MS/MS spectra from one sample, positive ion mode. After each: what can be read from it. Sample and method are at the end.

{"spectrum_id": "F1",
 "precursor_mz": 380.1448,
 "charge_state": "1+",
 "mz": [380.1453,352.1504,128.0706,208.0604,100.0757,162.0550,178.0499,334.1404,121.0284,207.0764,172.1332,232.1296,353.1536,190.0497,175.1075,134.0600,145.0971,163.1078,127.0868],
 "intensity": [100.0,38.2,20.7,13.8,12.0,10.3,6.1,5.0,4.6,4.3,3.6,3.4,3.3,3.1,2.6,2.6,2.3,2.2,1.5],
 "ann": ["C17H22N3O7+ precursor","C16H22N3O6+ loss of CO","C6H10NO2+","C10H10NO4+","C5H10NO+","C9H8NO2+","C9H8NO3+","C16H20N3O5+ loss of CH2O2","C7H5O2+","C10H11N2O3+","C9H18NO2+","C9H18N3O4+","","C10H8NO3+","C7H15N2O3+","C8H8NO+","C6H13N2O2+","C6H15N2O3+","C6H11N2O+"]}
Annotation: Likely formula C17H21N3O7 ([M+H]+, ion C17H22N3O7+). tR 3.8 min.
Chance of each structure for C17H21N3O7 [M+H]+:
O=CN(O)CCCCC(NC(=O)C1COC(c2ccccc2O)=N1)C(=O)O (in silico): 0.10
not listed: 0.90

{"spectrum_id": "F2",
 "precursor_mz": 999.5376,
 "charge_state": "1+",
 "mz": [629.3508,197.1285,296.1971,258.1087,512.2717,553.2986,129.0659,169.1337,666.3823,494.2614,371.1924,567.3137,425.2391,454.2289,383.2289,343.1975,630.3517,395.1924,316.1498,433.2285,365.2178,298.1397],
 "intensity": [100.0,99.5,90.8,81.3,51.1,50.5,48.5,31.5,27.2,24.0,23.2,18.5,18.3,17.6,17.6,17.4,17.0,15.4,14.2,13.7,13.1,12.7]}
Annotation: By mass alone: 169.1337 C9H17N2O+, 129.0659 C5H9N2O2+. No formula scored well. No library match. tR 3.4 min.

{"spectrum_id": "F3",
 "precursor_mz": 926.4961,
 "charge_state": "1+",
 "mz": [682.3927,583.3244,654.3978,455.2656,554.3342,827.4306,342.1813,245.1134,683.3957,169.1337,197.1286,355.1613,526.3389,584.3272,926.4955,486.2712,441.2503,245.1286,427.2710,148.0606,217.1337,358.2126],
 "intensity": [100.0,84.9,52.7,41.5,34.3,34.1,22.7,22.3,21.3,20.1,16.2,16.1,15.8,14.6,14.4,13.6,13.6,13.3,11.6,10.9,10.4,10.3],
 "ann": ["","","","","","C40H59N8O11+ loss of C5H9NO","C19H24N3O3+","","","C9H17N2O+","C10H17N2O2+","","","","C45H68N9O12+ precursor","","","C14H17N2O2+","","C5H10NO4+","C13H17N2O+","C20H28N3O3+"]}
Annotation: Tentatively CCC(C)C(NC(=O)C(Cc1ccccc1)NC(=O)C1CCCN1C(=O)C1CCCN1C(=O)C(N)C(C)C)C(=O)NC(CCC(N)=O)C(=O)N1CCCC1C(=O)NC(CCC(=O)O)C(=O)O or a related isomer (C45H67N9O12, [M+H]+). tR 3.5 min.

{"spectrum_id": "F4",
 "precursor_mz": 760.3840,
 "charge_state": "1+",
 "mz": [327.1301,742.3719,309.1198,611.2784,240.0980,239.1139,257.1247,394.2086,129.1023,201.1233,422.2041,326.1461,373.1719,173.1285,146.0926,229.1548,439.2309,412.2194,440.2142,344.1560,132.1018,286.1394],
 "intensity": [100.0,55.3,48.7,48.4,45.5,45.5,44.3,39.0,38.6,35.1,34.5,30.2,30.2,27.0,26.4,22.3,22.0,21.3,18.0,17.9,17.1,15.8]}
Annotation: Precursor loses H2O to 742.3719. No formula scored well. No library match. tR 2.6 min.

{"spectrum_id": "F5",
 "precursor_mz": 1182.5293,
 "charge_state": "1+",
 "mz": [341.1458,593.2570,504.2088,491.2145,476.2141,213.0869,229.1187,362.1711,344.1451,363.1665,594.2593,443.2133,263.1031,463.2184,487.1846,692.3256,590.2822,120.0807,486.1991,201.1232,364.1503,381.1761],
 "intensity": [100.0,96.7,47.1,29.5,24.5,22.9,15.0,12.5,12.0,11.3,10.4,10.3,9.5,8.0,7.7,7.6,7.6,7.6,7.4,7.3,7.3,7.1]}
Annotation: By mass alone: 120.0807 C8H10N+. No formula scored well. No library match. tR 3.3 min.

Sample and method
Organism: Streptomyces sp.
Mass spectrometer: Q Exactive
Sample metadata: extract: methanol; material: culture extract; time: 14 days; medium: ISP-2 agar; method: C18 reversed phase, positive mode DDA, Q Exactive
Title: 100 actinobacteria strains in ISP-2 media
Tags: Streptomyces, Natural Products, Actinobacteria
